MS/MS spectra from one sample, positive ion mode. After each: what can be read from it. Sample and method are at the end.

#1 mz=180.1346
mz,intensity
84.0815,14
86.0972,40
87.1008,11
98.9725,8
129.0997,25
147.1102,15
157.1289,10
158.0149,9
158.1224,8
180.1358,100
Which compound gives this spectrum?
No confident match or formula. RT 2.0 min.

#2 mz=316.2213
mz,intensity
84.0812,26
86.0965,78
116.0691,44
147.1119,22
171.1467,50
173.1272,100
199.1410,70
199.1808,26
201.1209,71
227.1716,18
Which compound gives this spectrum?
Low-mass fragments fit 116.0691 C5H10NO2+, 86.0965 C5H12N+, 84.0812 C5H10N+. Candidate ion formulas, none certain: C15H30N3O4+, score 0.30. RT 2.2 min.

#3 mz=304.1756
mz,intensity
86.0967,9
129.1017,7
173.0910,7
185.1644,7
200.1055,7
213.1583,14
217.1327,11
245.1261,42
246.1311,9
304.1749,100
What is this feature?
Tentatively N=C(N)NCCCC1NC(=O)C(Cc2ccccc2)NC1=O or a related isomer (C15H21N5O2, [M+H]+). RT 1.9 min.
Fragment ions: 304.1749 precursor; 245.1261 C14H17N2O2+ loss of CH5N3; 217.1327 C13H17N2O+ loss of C2H5N3O; 200.1055 C13H14NO+ loss of C2H8N4O; 129.1017 C6H13N2O+ loss of C9H9N3O; 86.0967 C5H12N+
Chance of each structure for C15H21N5O2 [M+H]+: 0.60 N=C(N)NCCCC1NC(=O)C(Cc2ccccc2)NC1=O; 0.40 other

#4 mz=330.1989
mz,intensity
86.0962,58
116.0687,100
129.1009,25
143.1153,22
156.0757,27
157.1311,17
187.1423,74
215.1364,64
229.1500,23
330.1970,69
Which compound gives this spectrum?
C15H28N3O5+; most likely C15H27N3O5 as [M+H]+. No structure assigned. Likely class: Carboxylic acids and derivatives. RT 2.1 min.
Fragment ions: 330.1970 precursor; 215.1364 C10H19N2O3+ loss of C5H9NO2; 187.1423 C9H19N2O2+ loss of C6H9NO3; 157.1311 C8H17N2O+ loss of C7H11NO4; 156.0757 C6H10N3O2+ loss of C9H18O3; 143.1153 C7H15N2O+ loss of C8H13NO4; 129.1009 C6H13N2O+; 116.0687 C5H10NO2+; 86.0962 C5H12N+
Chance of each structure for C15H27N3O5 [M+H]+: 0.14 Thr-Ile-Pro, CCC(C)C(NC(=O)C(N)C(C)O)C(=O)N1CCCC1C(=O)O; 0.14 Thr-Leu-Pro, CC(C)CC(NC(=O)C(N)C(C)O)C(=O)N1CCCC1C(=O)O; 0.11 Ile-Thr-Pro, CCC(C)C(N)C(=O)NC(C(=O)N1CCCC1C(=O)O)C(C)O; 0.08 Leu-Thr-Pro, CC(C)CC(N)C(=O)NC(C(=O)N1CCCC1C(=O)O)C(C)O; 0.53 other

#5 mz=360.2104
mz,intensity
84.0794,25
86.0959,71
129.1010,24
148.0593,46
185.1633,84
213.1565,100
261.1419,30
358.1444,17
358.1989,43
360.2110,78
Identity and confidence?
C16H30N3O6+; most likely C16H29N3O6 as [M+H]+. No structure assigned. A better scan would help confirm this. RT 1.9 min.
Fragment ions: 360.2110 precursor; 261.1419 C11H21N2O5+ loss of C5H9NO; 213.1565 C11H21N2O2+ loss of C5H9NO4; 185.1633 C10H21N2O+ loss of C6H9NO5; 148.0593 C5H10NO4+; 129.1010 C6H13N2O+; 86.0959 C5H12N+; 84.0794 C5H10N+
Chance of each structure for C16H29N3O6 [M+H]+: 0.08 Leu-Val-Glu, CC(C)CC(N)C(=O)NC(C(=O)NC(CCC(=O)O)C(=O)O)C(C)C; 0.08 Ile-Val-Glu, CCC(C)C(N)C(=O)NC(C(=O)NC(CCC(=O)O)C(=O)O)C(C)C; 0.06 Val-Ile-Glu, CCC(C)C(NC(=O)C(N)C(C)C)C(=O)NC(CCC(=O)O)C(=O)O; 0.05 Val-Leu-Glu, CC(C)CC(NC(=O)C(N)C(C)C)C(=O)NC(CCC(=O)O)C(=O)O; 0.73 other

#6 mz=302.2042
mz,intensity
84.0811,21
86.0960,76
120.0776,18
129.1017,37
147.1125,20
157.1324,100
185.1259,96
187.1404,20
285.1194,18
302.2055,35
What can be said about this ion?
C14H28N3O4+; most likely C14H27N3O4 as [M+H]+. No structure assigned. RT 2.2 min.
Fragment ions: 302.2055 precursor; 185.1259 C9H17N2O2+ loss of C5H11NO2; 157.1324 C8H17N2O+ loss of C6H11NO3; 147.1125 C6H15N2O2+ loss of C8H13NO2; 129.1017 C6H13N2O+ loss of C8H15NO3; 86.0960 C5H12N+; 84.0811 C5H10N+
Chance of each structure for C14H27N3O4 [M+H]+: 0.06 Ala-Ile-Val, CCC(C)C(NC(=O)C(C)N)C(=O)NC(C(=O)O)C(C)C; 0.04 Ala-Leu-Val, CC(C)CC(NC(=O)C(C)N)C(=O)NC(C(=O)O)C(C)C; 0.90 other

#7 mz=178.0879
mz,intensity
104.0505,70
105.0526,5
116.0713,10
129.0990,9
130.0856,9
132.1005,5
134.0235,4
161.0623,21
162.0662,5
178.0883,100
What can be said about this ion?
C7H16NO2S+; most likely C7H15NO2S as [M+H]+. No structure assigned. Likely class: Carboxylic acids and derivatives. RT 1.9 min.
Fragment ions: 178.0883 precursor; 161.0623 C7H13O2S+ loss of NH3; 132.1005 C6H14NO2+ loss of CH2S; 130.0856 C6H12NO2+ loss of CH4S; 116.0713 C5H10NO2+ loss of C2H6S; 104.0505 C4H10NS+ loss of C3H6O2
Chance of each structure for C7H15NO2S [M+H]+: 0.42 Methionine ethyl ester, CCOC(=O)C(N)CCSC; 0.58 other

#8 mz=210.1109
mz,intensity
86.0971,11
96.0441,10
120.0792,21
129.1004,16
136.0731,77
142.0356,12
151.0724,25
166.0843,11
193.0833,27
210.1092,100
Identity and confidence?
[M+H]+ of C11H15NO3, probably Tyrosine ethyl ester, CCOC(=O)C(N)Cc1ccc(O)cc1. Likely class: Carboxylic acids and derivatives. RT 2.1 min.
Fragment ions: 210.1092 precursor; 193.0833 C11H13O3+ loss of NH3; 166.0843 C9H12NO2+ loss of C2H4O; 151.0724 C9H11O2+ loss of C2H5NO; 136.0731 C8H10NO+ tyrosine immonium; 120.0792 C8H10N+ phenylalanine immonium; 96.0441 C5H6NO+ loss of C6H10O2; 86.0971 C5H12N+ loss of C6H4O3
Chance of each structure for C11H15NO3 [M+H]+: 0.74 Tyrosine ethyl ester, CCOC(=O)C(N)Cc1ccc(O)cc1; 0.26 other

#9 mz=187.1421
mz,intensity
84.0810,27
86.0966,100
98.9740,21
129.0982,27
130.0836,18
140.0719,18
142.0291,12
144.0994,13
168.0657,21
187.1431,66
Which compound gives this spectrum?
Composition C9H19N2O2+; not identified further. A better scan would help confirm this. RT 1.8 min.
Fragment ions: 187.1431 precursor; 144.0994 C7H14NO2+ loss of C2H5N; 130.0836 C6H12NO2+ loss of C3H7N; 86.0966 C5H12N+ loss of C4H7NO2; 84.0810 C5H10N+ loss of C4H9NO2

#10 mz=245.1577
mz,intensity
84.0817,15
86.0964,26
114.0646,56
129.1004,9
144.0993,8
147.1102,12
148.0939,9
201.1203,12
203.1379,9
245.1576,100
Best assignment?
Best ion formula, uncertain: C10H21N4O3+. A better scan would help confirm this. RT 2.0 min.
Fragment ions: 245.1576 precursor; 203.1379 C9H19N2O3+ loss of CH2N2; 201.1203 C9H17N2O3+ loss of CH4N2; 147.1102 C6H15N2O2+ loss of C4H6N2O; 129.1004 C6H13N2O+ loss of C4H8N2O2; 114.0646 C4H8N3O+ loss of C6H13NO2; 86.0964 C5H12N+ loss of C5H9N3O3; 84.0817 C5H10N+ loss of C5H11N3O3

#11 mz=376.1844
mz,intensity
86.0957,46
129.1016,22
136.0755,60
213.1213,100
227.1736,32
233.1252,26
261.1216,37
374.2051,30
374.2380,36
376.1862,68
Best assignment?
Best ion formula, uncertain: C19H26N3O5+. RT 2.0 min.
Fragment ions: 376.1862 precursor; 261.1216 C14H17N2O3+ loss of C5H9NO2; 233.1252 C13H17N2O2+ loss of C6H9NO3; 213.1213 C10H17N2O3+ loss of C9H9NO2; 136.0755 C8H10NO+; 129.1016 C6H13N2O+; 86.0957 C5H12N+
Chance of each structure for C19H25N3O5 [M+H]+: 0.31 Tyr-Pro-Pro, NC(Cc1ccc(O)cc1)C(=O)N1CCCC1C(=O)N1CCCC1C(=O)O; 0.03 NC(Cc1cccc(O)c1)C(=O)N1CCCC1C(=O)N1CCCC1C(=O)O (in silico); 0.66 other

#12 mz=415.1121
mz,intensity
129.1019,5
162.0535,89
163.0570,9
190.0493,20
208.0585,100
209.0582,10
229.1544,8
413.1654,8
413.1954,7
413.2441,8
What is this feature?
Best ion formula, uncertain: C20H19N2O8+. RT 2.2 min.
Fragment ions: 209.0582 C14H9O2+; 208.0585 C10H10NO4+; 190.0493 C10H8NO3+; 162.0535 C9H8NO2+

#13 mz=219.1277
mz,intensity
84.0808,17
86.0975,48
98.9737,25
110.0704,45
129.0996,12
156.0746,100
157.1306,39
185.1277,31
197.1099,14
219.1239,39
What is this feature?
Low-mass fragments fit 86.0975 C5H12N+, 84.0808 C5H10N+. RT 1.8 min.

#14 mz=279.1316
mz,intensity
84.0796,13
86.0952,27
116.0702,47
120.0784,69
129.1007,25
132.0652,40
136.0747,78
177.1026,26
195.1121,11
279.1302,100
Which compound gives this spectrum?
Tentatively tyrosyl-proline, NC(Cc1ccc(O)cc1)C(=O)N1CCCC1C(=O)O or a related isomer (C14H18N2O4, [M+H]+). RT 1.8 min.
Fragment ions: 279.1302 precursor; 195.1121 C10H15N2O2+ loss of C4H4O2; 177.1026 C10H13N2O+ loss of C4H6O3; 136.0747 C8H10NO+ loss of C6H9NO3; 132.0652 C5H10NO3+ loss of C9H9NO; 129.1007 C6H13N2O+ loss of C8H6O3; 120.0784 C8H10N+ loss of C6H9NO4; 116.0702 C5H10NO2+ loss of C9H9NO2; 86.0952 C5H12N+ loss of C9H7NO4; 84.0796 C5H10N+ loss of C9H9NO4
Chance of each structure for C14H18N2O4 [M+H]+: 0.19 tyrosyl-proline, NC(Cc1ccc(O)cc1)C(=O)N1CCCC1C(=O)O; 0.06 NC(Cc1ccccc1)C(=O)N1CC(O)CC1C(=O)O; 0.75 other

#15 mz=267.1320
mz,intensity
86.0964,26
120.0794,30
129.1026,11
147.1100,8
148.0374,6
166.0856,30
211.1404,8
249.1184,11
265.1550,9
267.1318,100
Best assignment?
Best ion formula, uncertain: C13H19N2O4+. Likely class: Carboxylic acids and derivatives. RT 1.9 min.
Fragment ions: 267.1318 precursor; 211.1404 C11H19N2O2+ loss of C2O2; 166.0856 C9H12NO2+ loss of C4H7NO2; 148.0374 C8H6NO2+ loss of C5H13NO2; 147.1100 C6H15N2O2+ loss of C7H4O2; 129.1026 C6H13N2O+ loss of C7H6O3; 120.0794 C8H10N+ loss of C5H9NO4; 86.0964 C5H12N+ loss of C8H7NO4
Chance of each structure for C13H18N2O4 [M+H]+: 0.16 H-Thr-Phe-OH, CC(O)C(N)C(=O)NC(Cc1ccccc1)C(=O)O; 0.05 NCC(O)CC(=O)NC(Cc1ccccc1)C(=O)O (in silico); 0.79 other

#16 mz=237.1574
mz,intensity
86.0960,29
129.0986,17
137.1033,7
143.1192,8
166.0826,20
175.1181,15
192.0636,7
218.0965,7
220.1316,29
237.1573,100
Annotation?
Composition C13H21N2O2+; not identified further. A better scan would help confirm this. RT 1.9 min.

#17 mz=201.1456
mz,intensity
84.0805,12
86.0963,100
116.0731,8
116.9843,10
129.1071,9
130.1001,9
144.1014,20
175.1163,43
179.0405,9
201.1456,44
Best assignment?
Not annotated. RT 1.8 min.

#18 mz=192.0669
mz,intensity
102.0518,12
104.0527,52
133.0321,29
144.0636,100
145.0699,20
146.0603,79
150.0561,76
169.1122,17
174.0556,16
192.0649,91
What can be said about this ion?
Mass differences fit H2O to 174.0556, C2H2O to 150.0561, CH2O2 to 146.0603, CH4S to 144.0636. RT 2.0 min.

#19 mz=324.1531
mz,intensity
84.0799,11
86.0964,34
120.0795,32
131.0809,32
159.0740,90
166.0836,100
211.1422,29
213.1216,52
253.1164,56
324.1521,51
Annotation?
[M+H]+ of C15H21N3O5; probably Ala-Ser-Phe, CC(N)C(=O)NC(CO)C(=O)NC(Cc1ccccc1)C(=O)O or a near isomer. RT 2.0 min.
Fragment ions: 324.1521 precursor; 253.1164 C12H17N2O4+ loss of C3H5NO; 213.1216 C10H17N2O3+ loss of C5H5NO2; 211.1422 C11H19N2O2+ loss of C4H3NO3; 166.0836 C9H12NO2+ loss of C6H10N2O3; 159.0740 C6H11N2O3+ loss of C9H11NO2; 131.0809 C5H11N2O2+ loss of C10H11NO3; 120.0795 C8H10N+; 86.0964 C5H12N+; 84.0799 C5H10N+
Chance of each structure for C15H21N3O5 [M+H]+: 0.72 Ala-Ser-Phe, CC(N)C(=O)NC(CO)C(=O)NC(Cc1ccccc1)C(=O)O; 0.28 other

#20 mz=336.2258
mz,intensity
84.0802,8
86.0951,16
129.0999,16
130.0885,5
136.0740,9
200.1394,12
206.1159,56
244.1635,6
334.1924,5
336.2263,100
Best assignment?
Best ion formula, uncertain: C18H30N3O3+. RT 2.1 min.
Fragment ions: 336.2263 precursor; 244.1635 C11H22N3O3+ loss of C7H8; 206.1159 C12H16NO2+ loss of C6H14N2O; 136.0740 C8H10NO+; 129.0999 C6H13N2O+; 86.0951 C5H12N+; 84.0802 C5H10N+

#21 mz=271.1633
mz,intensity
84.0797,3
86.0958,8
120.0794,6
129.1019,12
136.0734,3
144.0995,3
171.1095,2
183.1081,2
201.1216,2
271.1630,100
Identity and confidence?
Best ion formula, uncertain: C13H23N2O4+. This ion alone may not settle the call. RT 2.1 min.
Fragment ions: 271.1630 precursor; 201.1216 C9H17N2O3+ loss of C4H6O; 171.1095 C8H15N2O2+ loss of C5H8O2; 144.0995 C7H14NO2+ loss of C6H9NO2; 136.0734 C8H10NO+ loss of C5H13NO3; 129.1019 C6H13N2O+ loss of C7H10O3; 120.0794 C8H10N+ loss of C5H13NO4; 86.0958 C5H12N+ loss of C8H11NO4; 84.0797 C5H10N+ loss of C8H13NO4

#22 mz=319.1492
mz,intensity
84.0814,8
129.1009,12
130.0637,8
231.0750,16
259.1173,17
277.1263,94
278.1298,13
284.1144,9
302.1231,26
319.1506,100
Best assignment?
Best ion formula, uncertain: C14H19N6O3+. A better scan would help confirm this. RT 2.1 min.
Fragment ions: 319.1506 precursor; 302.1231 C14H16N5O3+ loss of NH3; 284.1144 C14H14N5O2+ loss of H2O + NH3; 277.1263 C13H17N4O3+ loss of CH2N2; 259.1173 C13H15N4O2+ loss of CH4N2O; 231.0750 C12H11N2O3+ loss of C2H8N4; 130.0637 C9H8N+ loss of C5H11N5O3; 129.1009 C6H13N2O+ loss of C8H6N4O2; 84.0814 C5H10N+

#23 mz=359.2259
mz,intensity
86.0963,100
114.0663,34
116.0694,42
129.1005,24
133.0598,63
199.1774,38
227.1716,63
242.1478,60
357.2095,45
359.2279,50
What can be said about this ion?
C16H31N4O5+; most likely C16H30N4O5 as [M+H]+. No structure assigned. A better scan would help confirm this. RT 1.9 min.
Fragment ions: 359.2279 precursor; 242.1478 C11H20N3O3+ loss of C5H11NO2; 227.1716 C12H23N2O2+ loss of C4H8N2O3; 199.1774 C11H23N2O+ loss of C5H8N2O4; 133.0598 C4H9N2O3+; 129.1005 C6H13N2O+; 116.0694 C5H10NO2+; 114.0663 C4H8N3O+; 86.0963 C5H12N+

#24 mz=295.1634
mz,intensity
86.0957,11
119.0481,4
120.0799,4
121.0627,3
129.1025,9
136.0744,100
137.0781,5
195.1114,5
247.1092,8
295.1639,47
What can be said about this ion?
C15H23N2O4+; most likely C15H22N2O4 as [M+H]+. No structure assigned. Likely class: Carboxylic acids and derivatives. RT 2.2 min.
Fragment ions: 295.1639 precursor; 195.1114 C10H15N2O2+ loss of C5H8O2; 136.0744 C8H10NO+ loss of C7H13NO3; 129.1025 C6H13N2O+ loss of C9H10O3; 120.0799 C8H10N+ loss of C7H13NO4; 119.0481 C8H7O+ loss of C7H16N2O3; 86.0957 C5H12N+
Chance of each structure for C15H22N2O4 [M+H]+: 0.23 H-Tyr-Ile-OH, CCC(C)C(NC(=O)C(N)Cc1ccc(O)cc1)C(=O)O; 0.12 H-Tyr-Leu-OH, CC(C)CC(NC(=O)C(N)Cc1ccc(O)cc1)C(=O)O; 0.65 other

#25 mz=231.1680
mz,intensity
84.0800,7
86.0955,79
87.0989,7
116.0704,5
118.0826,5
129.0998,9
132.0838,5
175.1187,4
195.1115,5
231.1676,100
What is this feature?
C11H23N2O3+; most likely C11H22N2O3 as [M+H]+. No structure assigned. Likely class: Carboxylic acids and derivatives. RT 1.8 min.
Fragment ions: 231.1676 precursor; 129.0998 C6H13N2O+ loss of C5H10O2; 116.0704 C5H10NO2+ loss of C6H13NO; 86.0955 C5H12N+ loss of C6H11NO3; 84.0800 C5H10N+ loss of C6H13NO3
Chance of each structure for C11H22N2O3 [M+H]+: 0.06 CCCCNCC(=O)NC(C(=O)O)C(C)C; 0.04 Leucylvaline, CC(C)CC(N)C(=O)NC(C(=O)O)C(C)C; 0.90 other

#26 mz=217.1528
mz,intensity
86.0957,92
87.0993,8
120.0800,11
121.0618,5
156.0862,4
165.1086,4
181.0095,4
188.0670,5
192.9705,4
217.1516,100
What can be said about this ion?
C10H21N2O3+; most likely C10H20N2O3 as [M+H]+. No structure assigned. A better scan would help confirm this. RT 2.2 min.
Fragment ions: 217.1516 precursor; 120.0800 C8H10N+ loss of C2H11NO3; 86.0957 C5H12N+ loss of C5H9NO3

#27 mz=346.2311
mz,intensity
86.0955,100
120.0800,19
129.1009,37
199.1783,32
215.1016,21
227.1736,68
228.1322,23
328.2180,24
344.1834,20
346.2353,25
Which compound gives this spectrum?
C16H32N3O5+; most likely C16H31N3O5 as [M+H]+. No structure assigned. A better scan would help confirm this. RT 2.2 min.
Fragment ions: 328.2180 C16H30N3O4+ loss of H2O; 228.1322 C10H18N3O3+ loss of C6H14O2; 227.1736 C12H23N2O2+ loss of C4H9NO3; 215.1016 C9H15N2O4+ loss of C7H17NO; 199.1783 C11H23N2O+ loss of C5H9NO4; 129.1009 C6H13N2O+; 120.0800 C8H10N+; 86.0955 C5H12N+

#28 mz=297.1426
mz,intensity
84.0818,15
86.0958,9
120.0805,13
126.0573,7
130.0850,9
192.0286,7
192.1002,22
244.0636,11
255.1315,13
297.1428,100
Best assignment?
C14H21N2O5+; most likely C14H20N2O5 as [M+H]+. No structure assigned. Likely class: Carboxylic acids and derivatives. A better scan would help confirm this. RT 1.8 min.
Fragment ions: 297.1428 precursor; 255.1315 C12H19N2O4+ loss of C2H2O; 192.1002 C11H14NO2+ loss of C3H7NO3; 130.0850 C6H12NO2+ loss of C8H9NO3; 120.0805 C8H10N+ loss of C6H11NO5; 86.0958 C5H12N+; 84.0818 C5H10N+
Chance of each structure for C14H20N2O5 [M+H]+: 0.07 CC(=O)NC(CCCCn1cc(O)c(=O)cc1C)C(=O)O (in silico); 0.05 CC(=O)NC(CCCCn1ccc(=O)c(O)c1C)C(=O)O (in silico); 0.04 CC(=O)NC(CCCCNCC(=O)c1ccco1)C(=O)O (in silico); 0.84 other

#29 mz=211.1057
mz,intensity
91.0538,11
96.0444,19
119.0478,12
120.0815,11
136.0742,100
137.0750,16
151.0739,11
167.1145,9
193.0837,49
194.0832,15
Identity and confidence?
C10H15N2O3+; most likely C10H14N2O3 as [M+H]+. No structure assigned. Likely class: Carboxylic acids and derivatives. RT 2.0 min.
Fragment ions: 151.0739 C9H11O2+ loss of CH4N2O; 136.0742 C8H10NO+ loss of C2H5NO2; 120.0815 C8H10N+ loss of C2H5NO3; 119.0478 C8H7O+ loss of C2H8N2O2; 96.0444 C5H6NO+ loss of C5H9NO2; 91.0538 C7H7+ loss of C3H8N2O3
Chance of each structure for C10H14N2O3 [M+H]+: 0.15 aminomethyl (2S)-2-amino-3-(4-hydroxyphenyl)propanoate, NCOC(=O)C(N)Cc1ccc(O)cc1; 0.04 2-amino-N-hydroxy-3-(4-hydroxyphenyl)-N-methylpropanamide, CN(O)C(=O)C(N)Cc1ccc(O)cc1; 0.81 other

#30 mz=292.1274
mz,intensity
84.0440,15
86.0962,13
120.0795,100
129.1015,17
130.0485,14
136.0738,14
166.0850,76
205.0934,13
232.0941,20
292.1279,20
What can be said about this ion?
Best ion formula, uncertain: C14H18N3O4+. RT 2.1 min.
Fragment ions: 292.1279 precursor; 232.0941 C13H14NO3+ loss of CH4N2O; 205.0934 C11H13N2O2+ loss of C3H5NO2; 166.0850 C9H12NO2+ loss of C5H6N2O2; 136.0738 C8H10NO+ loss of C6H8N2O3; 130.0485 C5H8NO3+ loss of C9H10N2O; 129.1015 C6H13N2O+ loss of C8H5NO3; 120.0795 C8H10N+ loss of C6H8N2O4; 86.0962 C5H12N+; 84.0440 C4H6NO+

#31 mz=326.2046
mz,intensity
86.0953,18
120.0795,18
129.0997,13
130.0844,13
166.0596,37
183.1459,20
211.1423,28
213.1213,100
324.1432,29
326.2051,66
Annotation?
Best ion formula, uncertain: C16H28N3O4+. RT 1.9 min.
Fragment ions: 326.2051 precursor; 213.1213 C10H17N2O3+ loss of C6H11NO; 211.1423 C11H19N2O2+ loss of C5H9NO2; 183.1459 C10H19N2O+ loss of C6H9NO3; 166.0596 C7H8N3O2+ loss of C9H20O2; 130.0844 C6H12NO2+ loss of C10H16N2O2; 129.0997 C6H13N2O+ loss of C10H15NO3; 120.0795 C8H10N+; 86.0953 C5H12N+
Chance of each structure for C16H27N3O4 [M+H]+: 0.38 Ile-Pro-Pro, CCC(C)C(N)C(=O)N1CCCC1C(=O)N1CCCC1C(=O)O; 0.12 Leu-Pro-Pro, CC(C)CC(N)C(=O)N1CCCC1C(=O)N1CCCC1C(=O)O; 0.50 other

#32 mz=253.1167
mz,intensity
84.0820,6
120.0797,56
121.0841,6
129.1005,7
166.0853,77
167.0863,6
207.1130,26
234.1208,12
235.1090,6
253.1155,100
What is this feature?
[M+H]+ of C12H16N2O4; probably Ser-phe, NC(CO)C(=O)NC(Cc1ccccc1)C(=O)O or a near isomer. Likely class: Carboxylic acids and derivatives. RT 1.7 min.
Fragment ions: 253.1155 precursor; 207.1130 C11H15N2O2+ loss of CH2O2; 166.0853 C9H12NO2+ loss of C3H5NO2; 129.1005 C6H13N2O+ loss of C6H4O3; 120.0797 C8H10N+ loss of C4H7NO4
Chance of each structure for C12H16N2O4 [M+H]+: 0.70 Ser-phe, NC(CO)C(=O)NC(Cc1ccccc1)C(=O)O; 0.30 other

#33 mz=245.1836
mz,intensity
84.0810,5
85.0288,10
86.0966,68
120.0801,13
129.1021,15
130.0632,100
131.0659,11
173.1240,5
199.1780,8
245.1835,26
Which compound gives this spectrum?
Best ion formula, uncertain: C12H25N2O3+. Likely class: Carboxylic acids and derivatives. RT 2.2 min.
Fragment ions: 245.1835 precursor; 199.1780 C11H23N2O+ loss of CH2O2; 130.0632 C9H8N+ loss of C3H17NO3; 129.1021 C6H13N2O+ loss of C6H12O2; 120.0801 C8H10N+ loss of C4H15NO3; 86.0966 C5H12N+ loss of C7H13NO3; 85.0288 C4H5O2+ loss of C8H20N2O; 84.0810 C5H10N+ loss of C7H15NO3

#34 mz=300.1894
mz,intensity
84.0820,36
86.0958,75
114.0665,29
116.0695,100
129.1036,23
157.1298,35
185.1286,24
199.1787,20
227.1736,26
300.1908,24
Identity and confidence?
C14H26N3O4+; most likely C14H25N3O4 as [M+H]+. No structure assigned. A better scan would help confirm this. RT 2.1 min.
Fragment ions: 300.1908 precursor; 227.1736 C12H23N2O2+ loss of C2H3NO2; 199.1787 C11H23N2O+ loss of C3H3NO3; 185.1286 C9H17N2O2+ loss of C5H9NO2; 116.0695 C5H10NO2+ loss of C9H16N2O2; 86.0958 C5H12N+
Chance of each structure for C14H25N3O4 [M+H]+: 0.15 Leu-Ala-Pro, CC(C)CC(N)C(=O)NC(C)C(=O)N1CCCC1C(=O)O; 0.12 Ala-Leu-Pro, CC(C)CC(NC(=O)C(C)N)C(=O)N1CCCC1C(=O)O; 0.11 Ile-Ala-Pro, CCC(C)C(N)C(=O)NC(C)C(=O)N1CCCC1C(=O)O; 0.08 Ala-Ile-Pro, CCC(C)C(NC(=O)C(C)N)C(=O)N1CCCC1C(=O)O; 0.54 other

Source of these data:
Species: Mus musculus
MS platform: maXis
Preparation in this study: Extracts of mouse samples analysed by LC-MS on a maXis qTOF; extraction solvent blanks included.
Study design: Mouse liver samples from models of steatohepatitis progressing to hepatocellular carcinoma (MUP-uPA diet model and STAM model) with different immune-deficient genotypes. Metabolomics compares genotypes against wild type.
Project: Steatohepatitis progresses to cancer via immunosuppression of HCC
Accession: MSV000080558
